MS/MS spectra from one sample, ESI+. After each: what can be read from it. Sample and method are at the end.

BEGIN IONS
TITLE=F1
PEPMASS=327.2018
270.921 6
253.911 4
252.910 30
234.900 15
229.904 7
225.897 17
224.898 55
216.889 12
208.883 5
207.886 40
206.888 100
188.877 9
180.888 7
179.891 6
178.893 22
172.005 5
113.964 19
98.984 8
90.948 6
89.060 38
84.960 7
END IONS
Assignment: Best ion formula, uncertain: C14H31O8+. Much of the strong signal is not assigned to this ion. CE 50.

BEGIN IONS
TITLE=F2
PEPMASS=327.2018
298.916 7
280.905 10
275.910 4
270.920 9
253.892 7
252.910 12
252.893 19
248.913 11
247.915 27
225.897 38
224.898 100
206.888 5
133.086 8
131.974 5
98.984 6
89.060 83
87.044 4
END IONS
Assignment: Best ion formula, uncertain: C14H31O8+. Much of the strong signal is not assigned to this ion. CE 40.

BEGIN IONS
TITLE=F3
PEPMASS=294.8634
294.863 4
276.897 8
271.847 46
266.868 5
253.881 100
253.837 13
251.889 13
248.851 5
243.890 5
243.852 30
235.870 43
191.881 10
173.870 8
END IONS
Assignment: Likely inorganic or metal-containing ion. CE 25.

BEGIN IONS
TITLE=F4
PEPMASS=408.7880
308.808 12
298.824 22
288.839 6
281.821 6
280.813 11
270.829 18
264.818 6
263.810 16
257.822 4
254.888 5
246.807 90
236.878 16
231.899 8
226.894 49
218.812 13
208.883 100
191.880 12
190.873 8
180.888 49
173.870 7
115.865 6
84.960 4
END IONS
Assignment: Likely inorganic or metal-containing ion. CE 60.

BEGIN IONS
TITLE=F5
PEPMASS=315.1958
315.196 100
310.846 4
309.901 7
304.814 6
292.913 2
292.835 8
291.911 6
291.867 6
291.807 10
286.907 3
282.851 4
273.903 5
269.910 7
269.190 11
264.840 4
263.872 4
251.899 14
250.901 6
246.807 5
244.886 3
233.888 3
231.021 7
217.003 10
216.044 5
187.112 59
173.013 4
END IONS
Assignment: [M+H]+ of C20H26O3; a weak lead is CC(C)c1ccc2c(c1)C(=O)CC1C(C)(C(=O)O)CCCC21C or something close to it. CE 20.

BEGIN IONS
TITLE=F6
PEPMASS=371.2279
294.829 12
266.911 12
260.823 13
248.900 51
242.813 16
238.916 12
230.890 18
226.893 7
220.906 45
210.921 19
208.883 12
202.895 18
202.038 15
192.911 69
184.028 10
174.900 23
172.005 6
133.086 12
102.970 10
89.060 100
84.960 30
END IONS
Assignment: Best ion formula, uncertain: C16H35O9+. This scan alone may not settle the call. Much of the strong signal is not assigned to this ion. CE 40.

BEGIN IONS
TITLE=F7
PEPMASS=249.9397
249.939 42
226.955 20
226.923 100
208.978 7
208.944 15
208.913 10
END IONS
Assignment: Likely inorganic or metal-containing ion. CE 10.

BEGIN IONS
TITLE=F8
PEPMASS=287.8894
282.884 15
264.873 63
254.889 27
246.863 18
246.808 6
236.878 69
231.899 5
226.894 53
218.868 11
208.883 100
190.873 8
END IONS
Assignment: Likely inorganic or metal-containing ion. CE 25.

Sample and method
Study organism: Homo sapiens
Data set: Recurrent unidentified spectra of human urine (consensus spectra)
